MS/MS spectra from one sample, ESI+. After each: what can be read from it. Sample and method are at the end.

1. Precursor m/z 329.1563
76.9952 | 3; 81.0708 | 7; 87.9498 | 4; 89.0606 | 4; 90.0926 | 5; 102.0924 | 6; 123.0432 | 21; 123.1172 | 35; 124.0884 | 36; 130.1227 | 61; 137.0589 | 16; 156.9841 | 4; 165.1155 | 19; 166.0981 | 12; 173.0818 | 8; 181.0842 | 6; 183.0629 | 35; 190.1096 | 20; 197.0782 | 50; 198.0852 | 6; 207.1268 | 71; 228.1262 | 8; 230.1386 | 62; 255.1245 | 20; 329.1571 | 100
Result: Fragments with one fitting formula: 123.1172 C9H15+, 102.0924 C5H12NO+, 89.0606 C4H9O2+, 81.0708 C6H9+. Retention 125 s.

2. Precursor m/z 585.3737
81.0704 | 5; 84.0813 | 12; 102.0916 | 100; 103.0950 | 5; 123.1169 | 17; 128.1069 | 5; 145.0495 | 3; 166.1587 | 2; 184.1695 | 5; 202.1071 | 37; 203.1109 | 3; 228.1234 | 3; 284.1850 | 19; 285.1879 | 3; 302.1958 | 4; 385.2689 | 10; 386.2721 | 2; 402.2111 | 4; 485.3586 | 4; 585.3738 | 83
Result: Ion formula probably C30H53N2O9+. Retention 118 s.
Ranked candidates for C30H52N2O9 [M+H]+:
  CC1(C)CC(OC(=O)CCC(=O)OC2CC(C)(C)N(CCOC(=O)CCC(=O)O)C(C)(C)C2)CC(C)(C)N1CCO (in silico) (0.10)
  not listed (0.90)
Fragment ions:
  m/z 81.0704 C6H9+
  m/z 84.0813 C5H10N+
  m/z 102.0916 C5H12NO+
  m/z 123.1169 C9H15+
  m/z 128.1069 C7H14NO+
  m/z 184.1695 C11H22NO+
  m/z 202.1071 C9H16NO4+
  m/z 284.1850 C15H26NO4+
  m/z 385.2689 C20H37N2O5+
  m/z 402.2111 C19H32NO8+
  m/z 585.3738 C30H53N2O9+ (precursor)

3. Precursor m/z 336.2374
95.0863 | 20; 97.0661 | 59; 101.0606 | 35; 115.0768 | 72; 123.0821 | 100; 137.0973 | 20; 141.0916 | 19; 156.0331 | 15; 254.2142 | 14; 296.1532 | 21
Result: Ion formula probably C16H34NO6+. The call may need more than this one scan. Retention 102 s.

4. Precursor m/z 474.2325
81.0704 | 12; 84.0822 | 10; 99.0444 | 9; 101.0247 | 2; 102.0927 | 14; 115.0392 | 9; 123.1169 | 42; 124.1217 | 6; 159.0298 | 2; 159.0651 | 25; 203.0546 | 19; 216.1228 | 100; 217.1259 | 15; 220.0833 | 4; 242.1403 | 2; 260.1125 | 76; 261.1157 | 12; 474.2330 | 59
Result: Ion formula probably C22H36NO10+. Retention 142 s.
Fragment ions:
  m/z 81.0704 C6H9+
  m/z 99.0444 C5H7O2+
  m/z 115.0392 C5H7O3+
  m/z 123.1169 C9H15+
  m/z 159.0651 C7H11O4+
  m/z 203.0546 C8H11O6+
  m/z 216.1228 C10H18NO4+
  m/z 260.1125 C11H18NO6+
  m/z 474.2330 C22H36NO10+ (precursor)

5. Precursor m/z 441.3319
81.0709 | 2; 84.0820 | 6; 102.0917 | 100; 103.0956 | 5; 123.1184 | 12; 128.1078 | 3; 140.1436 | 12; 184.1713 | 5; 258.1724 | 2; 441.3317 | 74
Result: Fragments with one fitting formula: 140.1436 C9H18N+, 102.0917 C5H12NO+. Candidate ion formulas, none certain: C24H45N2O5+ (score 0.39, explains 45%). Retention 99 s.

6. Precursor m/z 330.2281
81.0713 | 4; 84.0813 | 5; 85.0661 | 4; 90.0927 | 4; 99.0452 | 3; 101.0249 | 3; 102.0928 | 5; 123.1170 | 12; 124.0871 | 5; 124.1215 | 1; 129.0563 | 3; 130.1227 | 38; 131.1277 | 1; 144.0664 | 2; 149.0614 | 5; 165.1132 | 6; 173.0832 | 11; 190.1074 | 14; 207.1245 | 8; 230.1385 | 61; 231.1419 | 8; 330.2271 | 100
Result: C17H32NO5+; most likely C17H31NO5 as [M+H]+. No structure assigned. Retention 123 s.
Ranked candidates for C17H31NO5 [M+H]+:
  CCOC(=O)CCC(=O)OCCN1C(C)(C)CC(O)CC1(C)C (in silico) (0.15)
  CCOC(=O)CCC(=O)OC(C)N1C(C)(C)CC(O)CC1(C)C (0.09)
  not listed (0.76)
Fragment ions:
  m/z 84.0813 C5H10N+
  m/z 99.0452 C5H7O2+
  m/z 123.1170 C9H15+
  m/z 130.1227 C7H16NO+
  m/z 165.1132 C7H17O4+
  m/z 173.0832 C11H11NO+•
  m/z 190.1074 C8H16NO4+
  m/z 230.1385 C11H20NO4+
  m/z 330.2271 C17H32NO5+ (precursor)

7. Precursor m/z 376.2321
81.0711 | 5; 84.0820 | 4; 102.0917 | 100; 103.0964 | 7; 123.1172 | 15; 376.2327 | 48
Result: Candidate ion formulas, none certain: C16H35NNaO7+ (score 0.52, explains 63%); C18H34NO7+ (score 0.47, explains 63%). The first would be C16H35NO7 as [M+Na]+. Assuming C16H35NNaO7+: fragments: 123.1172 C9H15+, 102.0917 C5H12NO+. Retention 98 s.

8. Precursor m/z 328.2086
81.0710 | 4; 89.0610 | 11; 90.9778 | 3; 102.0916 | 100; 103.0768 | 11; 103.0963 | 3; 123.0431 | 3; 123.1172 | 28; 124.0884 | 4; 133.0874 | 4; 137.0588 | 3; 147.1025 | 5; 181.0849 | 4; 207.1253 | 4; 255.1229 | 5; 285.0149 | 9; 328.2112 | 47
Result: Fragments with one fitting formula: 123.1172 C9H15+, 102.0916 C5H12NO+. Retention 142 s.

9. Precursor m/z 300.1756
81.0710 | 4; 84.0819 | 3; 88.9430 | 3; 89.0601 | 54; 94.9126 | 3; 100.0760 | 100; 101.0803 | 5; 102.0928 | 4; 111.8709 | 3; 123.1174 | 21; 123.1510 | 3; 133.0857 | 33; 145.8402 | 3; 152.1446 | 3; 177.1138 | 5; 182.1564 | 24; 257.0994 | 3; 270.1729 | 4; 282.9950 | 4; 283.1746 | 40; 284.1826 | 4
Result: Fragments with one fitting formula: 123.1174 C9H15+, 100.0760 C5H10NO+, 89.0601 C4H9O2+. Commonly read as 89.0601 (polyethylene glycol unit), though other structures fit. Retention 97 s.

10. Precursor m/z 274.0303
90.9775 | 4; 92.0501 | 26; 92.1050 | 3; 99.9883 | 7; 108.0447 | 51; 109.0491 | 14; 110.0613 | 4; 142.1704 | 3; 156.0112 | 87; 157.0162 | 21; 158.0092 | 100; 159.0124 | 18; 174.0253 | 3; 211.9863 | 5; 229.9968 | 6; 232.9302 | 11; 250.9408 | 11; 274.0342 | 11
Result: Fragments with one fitting formula: 108.0447 C6H6NO+, 92.0501 C6H6N+. Retention 133 s.

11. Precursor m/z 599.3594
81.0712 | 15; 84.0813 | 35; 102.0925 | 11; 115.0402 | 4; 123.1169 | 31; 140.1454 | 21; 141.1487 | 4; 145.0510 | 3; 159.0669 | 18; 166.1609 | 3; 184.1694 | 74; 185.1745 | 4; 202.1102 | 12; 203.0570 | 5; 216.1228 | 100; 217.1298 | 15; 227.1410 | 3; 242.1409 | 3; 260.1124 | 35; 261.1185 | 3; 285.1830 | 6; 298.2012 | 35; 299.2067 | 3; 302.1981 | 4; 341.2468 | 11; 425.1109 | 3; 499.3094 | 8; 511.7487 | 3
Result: Fragments with one fitting formula: 159.0669 C8H7N4+, 123.1169 C9H15+, 84.0813 C5H10N+. Commonly read as 84.0813 (lysine or pipecolate immonium), though other structures fit. Retention 126 s.

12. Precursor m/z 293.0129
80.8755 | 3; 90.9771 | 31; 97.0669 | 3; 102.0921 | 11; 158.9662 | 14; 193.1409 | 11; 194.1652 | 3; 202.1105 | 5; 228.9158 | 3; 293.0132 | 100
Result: Ion formula C9H10N4NaO2S2+; adduct and structure open. This ion alone may not settle the call. Retention 133 s.

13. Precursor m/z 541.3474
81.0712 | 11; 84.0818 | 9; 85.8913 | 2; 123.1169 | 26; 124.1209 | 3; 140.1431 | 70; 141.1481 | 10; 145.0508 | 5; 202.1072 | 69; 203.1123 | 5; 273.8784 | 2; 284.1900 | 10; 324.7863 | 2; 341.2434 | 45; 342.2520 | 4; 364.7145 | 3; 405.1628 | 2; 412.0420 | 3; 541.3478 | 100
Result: Ion formula probably C28H49N2O8+. Retention 118 s.
Fragment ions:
  m/z 84.0818 C5H10N+
  m/z 123.1169 C9H15+
  m/z 140.1431 C9H18N+
  m/z 145.0508 C6H9O4+
  m/z 202.1072 C9H16NO4+
  m/z 284.1900 C18H24N2O+•
  m/z 341.2434 C18H33N2O4+
  m/z 541.3478 C28H49N2O8+ (precursor)

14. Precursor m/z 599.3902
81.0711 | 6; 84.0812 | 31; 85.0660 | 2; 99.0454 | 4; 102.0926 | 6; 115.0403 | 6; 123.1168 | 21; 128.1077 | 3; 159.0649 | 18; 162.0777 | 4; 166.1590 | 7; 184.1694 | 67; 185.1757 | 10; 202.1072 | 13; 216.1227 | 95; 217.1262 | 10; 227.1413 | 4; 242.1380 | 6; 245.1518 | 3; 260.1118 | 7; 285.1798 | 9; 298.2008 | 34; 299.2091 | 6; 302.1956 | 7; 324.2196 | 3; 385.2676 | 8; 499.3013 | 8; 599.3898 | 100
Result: Ion formula probably C31H55N2O9+. Retention 128 s.
Fragment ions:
  m/z 81.0711 C6H9+
  m/z 84.0812 C5H10N+
  m/z 102.0926 C5H12NO+
  m/z 115.0403 C5H7O3+
  m/z 123.1168 C9H15+
  m/z 159.0649 C7H11O4+
  m/z 166.1590 C11H20N+
  m/z 184.1694 C11H22NO+
  m/z 202.1072 C9H16NO4+
  m/z 216.1227 C10H18NO4+
  m/z 242.1380 C12H20NO4+
  m/z 298.2008 C16H28NO4+
  m/z 302.1956 C15H28NO5+
  m/z 499.3013 C25H43N2O8+
  m/z 599.3898 C31H55N2O9+ (precursor)

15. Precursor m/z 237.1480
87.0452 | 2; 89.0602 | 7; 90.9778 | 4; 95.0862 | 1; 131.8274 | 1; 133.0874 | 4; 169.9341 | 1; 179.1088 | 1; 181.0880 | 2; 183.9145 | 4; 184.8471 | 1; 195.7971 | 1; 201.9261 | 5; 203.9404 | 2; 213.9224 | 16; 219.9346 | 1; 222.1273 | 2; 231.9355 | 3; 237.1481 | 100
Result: Fragments with one fitting formula: 95.0862 C7H11+, 89.0602 C4H9O2+. Commonly read as 89.0602 (polyethylene glycol unit), though other structures fit. Retention 139 s.

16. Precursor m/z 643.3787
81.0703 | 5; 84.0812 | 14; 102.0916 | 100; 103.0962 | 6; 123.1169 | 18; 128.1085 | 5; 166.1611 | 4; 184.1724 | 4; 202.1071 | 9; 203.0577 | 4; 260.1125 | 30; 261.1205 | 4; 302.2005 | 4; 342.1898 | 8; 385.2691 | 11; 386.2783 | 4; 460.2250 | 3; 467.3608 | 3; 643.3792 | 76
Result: Fragments with one fitting formula: 123.1169 C9H15+, 102.0916 C5H12NO+, 84.0812 C5H10N+, 81.0703 C6H9+. Candidate ion formulas, none certain: C32H55N2O11+ (score 0.08, explains 80%). Retention 123 s.

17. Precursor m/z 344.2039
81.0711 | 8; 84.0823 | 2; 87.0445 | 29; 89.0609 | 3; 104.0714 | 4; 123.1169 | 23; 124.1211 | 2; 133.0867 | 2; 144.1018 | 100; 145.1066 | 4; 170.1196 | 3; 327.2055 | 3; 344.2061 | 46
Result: Ion formula probably C17H30NO6+. Retention 100 s.
Ranked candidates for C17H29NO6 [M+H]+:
  CC(=O)OCCN1C(C)(C)CC(OC(=O)CCC(=O)O)CC1(C)C (in silico) (0.13)
  not listed (0.87)
Fragment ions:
  m/z 87.0445 C4H7O2+
  m/z 104.0714 C4H10NO2+
  m/z 123.1169 C9H15+
  m/z 144.1018 C7H14NO2+
  m/z 344.2061 C17H30NO6+ (precursor)

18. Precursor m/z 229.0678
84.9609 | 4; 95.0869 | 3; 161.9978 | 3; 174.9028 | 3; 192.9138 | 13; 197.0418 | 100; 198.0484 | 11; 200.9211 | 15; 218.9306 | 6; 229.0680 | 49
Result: Ion formula probably C8H14NaO6+. The call may need more than this one scan. Retention 96 s.
Fragment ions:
  m/z 197.0418 C7H10NaO5+ loss of CH4O
  m/z 229.0680 C8H14NaO6+ (precursor)

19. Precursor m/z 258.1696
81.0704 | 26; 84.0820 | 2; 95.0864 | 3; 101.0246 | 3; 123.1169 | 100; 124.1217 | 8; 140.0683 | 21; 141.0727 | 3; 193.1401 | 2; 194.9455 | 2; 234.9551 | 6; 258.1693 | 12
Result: Ion formula probably C13H24NO4+. This ion alone may not settle the call. Retention 138 s.
Fragment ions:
  m/z 81.0704 C6H9+
  m/z 123.1169 C9H15+
  m/z 258.1693 C13H24NO4+ (precursor)

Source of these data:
Source given for the study: environmental samples
Instrument: Q Exactive
Study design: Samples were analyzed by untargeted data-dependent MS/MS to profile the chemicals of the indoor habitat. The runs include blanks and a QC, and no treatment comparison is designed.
Extract: 50% ethanol swab
Setting: roommates apartment
Material: surface swab
Data set: MS Human Habitat Group 4
